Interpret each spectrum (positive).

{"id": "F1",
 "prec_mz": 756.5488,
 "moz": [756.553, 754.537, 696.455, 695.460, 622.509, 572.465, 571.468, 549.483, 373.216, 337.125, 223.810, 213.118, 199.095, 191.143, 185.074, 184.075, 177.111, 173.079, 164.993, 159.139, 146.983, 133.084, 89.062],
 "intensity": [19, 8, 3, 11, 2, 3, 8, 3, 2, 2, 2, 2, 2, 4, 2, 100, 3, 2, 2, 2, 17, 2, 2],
 "annotation": ["precursor", "", "", "", "", "", "", "", "", "", "", "", "", "", "", "", "", "", "", "", "C4H4O4P+", "", ""]}
ID: Ion C42H79NO8P+, likely [M+H]+ of C42H78NO8P; structure open. Class: Glycerophospholipids. RT = 9.8 min

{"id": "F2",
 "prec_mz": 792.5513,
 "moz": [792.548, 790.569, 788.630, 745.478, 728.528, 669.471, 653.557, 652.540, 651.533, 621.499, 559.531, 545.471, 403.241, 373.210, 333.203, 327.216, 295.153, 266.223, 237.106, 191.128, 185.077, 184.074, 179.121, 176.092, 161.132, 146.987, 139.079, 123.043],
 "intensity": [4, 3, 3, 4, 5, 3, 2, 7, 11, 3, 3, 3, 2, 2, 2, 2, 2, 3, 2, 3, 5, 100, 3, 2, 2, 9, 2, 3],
 "annotation": ["precursor", "", "", "", "C40H75NO8P+ (C5H4 lost)", "", "", "", "", "", "", "", "", "", "", "", "", "", "", "", "", "C5H15NO4P+", "", "", "", "", "", ""]}
ID: Tentative composition C45H79NO8P+. Class: Glycerophospholipids. RT = 9.8 min

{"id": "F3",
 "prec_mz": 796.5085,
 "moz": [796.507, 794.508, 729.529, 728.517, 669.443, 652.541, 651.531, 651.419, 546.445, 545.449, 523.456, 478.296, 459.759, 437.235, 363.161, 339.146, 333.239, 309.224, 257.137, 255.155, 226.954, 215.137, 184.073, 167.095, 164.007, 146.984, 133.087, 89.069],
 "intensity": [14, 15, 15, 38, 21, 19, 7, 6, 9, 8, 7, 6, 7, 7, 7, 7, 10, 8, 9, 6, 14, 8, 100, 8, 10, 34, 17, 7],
 "annotation": ["precursor", "", "", "", "", "", "", "", "", "", "", "C23H45NO7P+", "", "C27H33O5+", "C23H23O4+", "C17H23O7+", "", "C22H29O+", "C13H21O5+", "", "", "", "C5H15NO4P+", "", "", "C4H4O4P+", "", ""]}
ID: Tentative composition C43H75NO10P+. RT = 10.0 min

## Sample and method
Species: Mus musculus
Acquired on: maXis 4G
Treatment: PLT bile acid gavage
Material: feces
Extract: methanol-water (7:3)
Project: Bile acids gavage experiment
MassIVE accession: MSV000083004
